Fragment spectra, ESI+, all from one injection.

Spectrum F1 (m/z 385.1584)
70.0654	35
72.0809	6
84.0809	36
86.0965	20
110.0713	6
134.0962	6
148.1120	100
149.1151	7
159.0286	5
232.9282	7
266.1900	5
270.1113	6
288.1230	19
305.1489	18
Tentative composition C17H25N2O8+. This spectrum alone may not be enough to confirm it. Estimated probability 0.66. tR 1.4 min.
Peak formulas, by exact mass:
- 70.0654 = C4H8N+
- 72.0809 = C4H10N+
- 84.0809 = C5H10N+
- 86.0965 = C5H12N+
- 134.0962 = C9H12N+
- 148.1120 = C10H14N+
- 159.0286 = C6H7O5+
- 270.1113 = C16H16NO3+
- 288.1230 = C16H18NO4+ (loss of CH7NO4)
- 305.1489 = C16H21N2O4+ (loss of CH4O4)

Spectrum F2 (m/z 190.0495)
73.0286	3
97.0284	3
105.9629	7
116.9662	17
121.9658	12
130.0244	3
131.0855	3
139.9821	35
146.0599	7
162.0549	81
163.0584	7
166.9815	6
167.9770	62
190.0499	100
[M+H]+ of C10H7NO3, probably Kynurenic acid, O=C(O)c1cc(=O)c2ccccc2[nH]1. tR 1.4 min.

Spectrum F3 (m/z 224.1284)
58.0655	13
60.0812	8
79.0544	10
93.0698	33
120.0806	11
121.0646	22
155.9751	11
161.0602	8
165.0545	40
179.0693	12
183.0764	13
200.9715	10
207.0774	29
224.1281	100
Tentative composition C12H18NO3+. Estimated probability 0.54. tR 1.4 min.
Peak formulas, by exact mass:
- 58.0655 = C3H8N+
- 60.0812 = C3H10N+
- 79.0544 = C6H7+
- 93.0698 = C7H9+
- 120.0806 = C8H10N+
- 121.0646 = C8H9O+
- 161.0602 = C10H9O2+ (loss of C2H9NO)
- 165.0545 = C9H9O3+ (loss of C3H9N)
- 179.0693 = C10H11O3+ (loss of C2H7N)
- 224.1281 = C12H18NO3+ precursor

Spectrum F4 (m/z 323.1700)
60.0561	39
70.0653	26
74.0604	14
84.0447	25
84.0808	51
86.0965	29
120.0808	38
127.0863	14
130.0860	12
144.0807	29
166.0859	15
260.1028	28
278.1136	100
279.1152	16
Ranked ion formulas (unconfirmed): C15H23N4O4+ (92% of fragment height). Mass differences fit C2H7N to 278.1136. Fragments with one fitting formula: 144.0807 C10H10N+, 120.0808 C8H10N+, 86.0965 C5H12N+, 84.0808 C5H10N+, 84.0447 C4H6NO+, 74.0604 C3H8NO+, 70.0653 C4H8N+. Commonly read as 120.0808 (phenylalanine immonium), 86.0965 (leucine or isoleucine immonium), 84.0808 (lysine or pipecolate immonium), though other structures fit. tR 1.4 min.

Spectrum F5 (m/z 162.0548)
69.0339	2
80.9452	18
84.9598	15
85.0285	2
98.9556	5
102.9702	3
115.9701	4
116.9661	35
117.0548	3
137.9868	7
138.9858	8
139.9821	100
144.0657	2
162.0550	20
Tentative composition C9H8NO2+. May be an in-source fragment. Much of the strong signal is not assigned to this ion. tR 1.5 min.

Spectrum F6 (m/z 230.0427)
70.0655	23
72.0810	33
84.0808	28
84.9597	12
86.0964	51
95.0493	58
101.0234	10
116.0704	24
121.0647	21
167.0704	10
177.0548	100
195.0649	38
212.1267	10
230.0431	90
Tentative composition C10H9NNaO4+. Another ion of the same compound would help confirm this. tR 1.5 min.

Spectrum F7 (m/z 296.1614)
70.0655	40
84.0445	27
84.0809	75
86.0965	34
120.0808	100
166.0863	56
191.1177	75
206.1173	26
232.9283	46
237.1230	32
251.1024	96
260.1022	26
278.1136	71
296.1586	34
C14H22N3O4+; most likely C14H18N2O4 as [M+NH4]+. No structure assigned. This scan alone may not settle the call. Estimated probability 0.74. tR 1.5 min.
Peak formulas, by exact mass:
- 70.0655 = C4H8N+
- 84.0445 = C4H6NO+
- 84.0809 = C5H10N+
- 86.0965 = C5H12N+
- 120.0808 = C8H10N+
- 166.0863 = C9H12NO2+
- 191.1177 = C11H15N2O+
- 206.1173 = C12H16NO2+ (loss of C2H6N2O2)
- 237.1230 = C12H17N2O3+ (loss of C2H5NO)
- 251.1024 = C12H15N2O4+ (loss of C2H7N)
- 296.1586 = C14H22N3O4+ precursor

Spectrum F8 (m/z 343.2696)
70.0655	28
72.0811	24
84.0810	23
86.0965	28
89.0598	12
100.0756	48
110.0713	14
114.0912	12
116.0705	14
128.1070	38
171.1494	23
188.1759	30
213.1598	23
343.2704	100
C17H35N4O3+; most likely C17H34N4O3 as [M+H]+. No structure assigned. Estimated probability 0.77. tR 1.5 min.
Peak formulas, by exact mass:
- 70.0655 = C4H8N+
- 72.0811 = C4H10N+
- 84.0810 = C5H10N+
- 86.0965 = C5H12N+
- 100.0756 = C5H10NO+
- 110.0713 = C5H8N3+
- 114.0912 = C6H12NO+
- 116.0705 = C5H10NO2+
- 128.1070 = C7H14NO+
- 171.1494 = C9H19N2O+
- 188.1759 = C9H22N3O+
- 213.1598 = C11H21N2O2+
- 343.2704 = C17H35N4O3+ precursor

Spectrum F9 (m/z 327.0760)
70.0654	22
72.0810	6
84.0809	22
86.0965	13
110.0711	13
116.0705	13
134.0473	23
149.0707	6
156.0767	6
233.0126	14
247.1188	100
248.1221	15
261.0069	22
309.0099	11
Ranked ion formulas (unconfirmed): C12H15N4O5S+ (87% of fragment height). Mass differences fit SO3 to 247.1188. Fragments with one fitting formula: 116.0705 C5H10NO2+, 86.0965 C5H12N+, 84.0809 C5H10N+, 72.0810 C4H10N+, 70.0654 C4H8N+. Commonly read as 84.0809 (lysine or pipecolate immonium), 70.0654 (proline immonium), though other structures fit. tR 1.5 min.

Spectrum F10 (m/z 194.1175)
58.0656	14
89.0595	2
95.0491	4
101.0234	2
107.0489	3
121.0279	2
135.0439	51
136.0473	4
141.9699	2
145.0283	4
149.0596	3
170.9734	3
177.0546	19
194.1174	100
Tentative composition C11H16NO2+. Estimated probability 0.79. tR 1.5 min.
Structure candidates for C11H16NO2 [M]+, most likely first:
- 16% (4-carboxyphenyl)methyl-trimethylazanium, C[N+](C)(C)Cc1ccc(C(=O)O)cc1
- 84% not listed
Peak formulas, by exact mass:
- 58.0656 = C3H8N+
- 95.0491 = C6H7O+ (loss of C5H9NO)
- 107.0489 = C7H7O+ (loss of C4H9NO)
- 121.0279 = C7H5O2+ (loss of C4H11N)
- 135.0439 = C8H7O2+ (loss of C3H9N)
- 149.0596 = C9H9O2+ (loss of C2H7N)
- 194.1174 = C11H16NO2+ precursor

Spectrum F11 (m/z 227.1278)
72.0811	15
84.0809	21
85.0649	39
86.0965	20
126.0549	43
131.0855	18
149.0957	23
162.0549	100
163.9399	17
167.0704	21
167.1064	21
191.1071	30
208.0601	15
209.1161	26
Mass differences fit 2 H2O to 191.1071, C2H4O2 to 167.1064. Fragments with one fitting formula: 86.0965 C5H12N+, 84.0809 C5H10N+, 72.0811 C4H10N+. Commonly read as 86.0965 (leucine or isoleucine immonium), 84.0809 (lysine or pipecolate immonium), though other structures fit. tR 1.5 min.

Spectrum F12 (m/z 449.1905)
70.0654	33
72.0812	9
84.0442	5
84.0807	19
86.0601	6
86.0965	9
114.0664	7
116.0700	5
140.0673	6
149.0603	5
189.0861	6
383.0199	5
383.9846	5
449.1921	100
Fragments with one fitting formula: 116.0700 C5H10NO2+, 86.0965 C5H12N+, 86.0601 C4H8NO+, 84.0807 C5H10N+, 84.0442 C4H6NO+, 72.0812 C4H10N+, 70.0654 C4H8N+. Commonly read as 86.0965 (leucine or isoleucine immonium), 84.0807 (lysine or pipecolate immonium), 84.0442 (glutamate or glutamine fragment), though other structures fit. tR 1.5 min.

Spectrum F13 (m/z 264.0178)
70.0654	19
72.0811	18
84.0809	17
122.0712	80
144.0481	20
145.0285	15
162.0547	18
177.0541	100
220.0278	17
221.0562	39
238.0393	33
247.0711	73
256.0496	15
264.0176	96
Mass differences fit CO2 to 220.0278. Fragments with one fitting formula: 70.0654 C4H8N+. Commonly read as 70.0654 (proline immonium), though other structures fit. tR 1.5 min.

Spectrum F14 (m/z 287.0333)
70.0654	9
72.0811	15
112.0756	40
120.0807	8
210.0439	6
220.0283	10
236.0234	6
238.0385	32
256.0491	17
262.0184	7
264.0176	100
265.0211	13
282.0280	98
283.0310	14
Fragments with one fitting formula: 120.0807 C8H10N+, 72.0811 C4H10N+, 70.0654 C4H8N+. tR 1.5 min.

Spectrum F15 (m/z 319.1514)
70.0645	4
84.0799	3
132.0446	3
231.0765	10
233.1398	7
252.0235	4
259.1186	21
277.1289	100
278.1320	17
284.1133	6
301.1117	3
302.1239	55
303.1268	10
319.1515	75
Tentative composition C14H19N6O3+. Estimated probability 0.77. tR 1.6 min.
Peak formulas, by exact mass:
- 231.0765 = C12H11N2O3+ (loss of C2H8N4)
- 233.1398 = C12H17N4O+ (loss of C2H2N2O2)
- 259.1186 = C13H15N4O2+ (loss of CH4N2O)
- 277.1289 = C13H17N4O3+ (loss of CH2N2)
- 284.1133 = C14H14N5O2+ (loss of H2O + NH3)
- 302.1239 = C14H16N5O3+ (loss of NH3)
- 319.1515 = C14H19N6O3+ precursor

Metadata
Organism or sample type: Mus musculus
Instrument: Q Exactive
Preparation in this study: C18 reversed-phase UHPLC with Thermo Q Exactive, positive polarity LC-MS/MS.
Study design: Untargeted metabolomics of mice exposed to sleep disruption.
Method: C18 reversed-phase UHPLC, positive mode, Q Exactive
Strain: C57BL/6N
Treatment: sleep disruption (group not specified)
Study: ONR MouseStudy
